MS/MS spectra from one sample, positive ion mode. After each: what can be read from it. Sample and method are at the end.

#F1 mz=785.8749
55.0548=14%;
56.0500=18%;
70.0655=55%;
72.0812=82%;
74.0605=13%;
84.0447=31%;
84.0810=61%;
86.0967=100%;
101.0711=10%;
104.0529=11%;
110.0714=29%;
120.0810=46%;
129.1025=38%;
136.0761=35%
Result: By mass alone: 86.0967 C5H12N+, 84.0810 C5H10N+, 72.0812 C4H10N+. Possible markers: 86.0967 (leucine or isoleucine immonium), 84.0810 (lysine or pipecolate immonium). Eluted at 346 s.

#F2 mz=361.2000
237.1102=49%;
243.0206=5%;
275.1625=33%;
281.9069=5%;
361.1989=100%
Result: Tentative composition C19H30NaO5+. This scan alone may not settle the call. Eluted at 346 s.

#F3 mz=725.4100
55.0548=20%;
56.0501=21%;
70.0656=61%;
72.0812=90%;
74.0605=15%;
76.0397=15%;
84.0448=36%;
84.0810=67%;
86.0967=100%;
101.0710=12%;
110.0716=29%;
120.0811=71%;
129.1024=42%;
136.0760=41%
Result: By mass alone: 120.0811 C8H10N+, 86.0967 C5H12N+, 72.0812 C4H10N+. Possible markers: 120.0811 (phenylalanine immonium), 86.0967 (leucine or isoleucine immonium). Eluted at 346 s.

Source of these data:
Source: Mus musculus
Mass spectrometer: Q Exactive
Method: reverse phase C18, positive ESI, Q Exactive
Material: colon
Extract: methanol-water (1:1)
Data set: ABX 3D Mouse Plates 1-16
Tags: 3DMouse
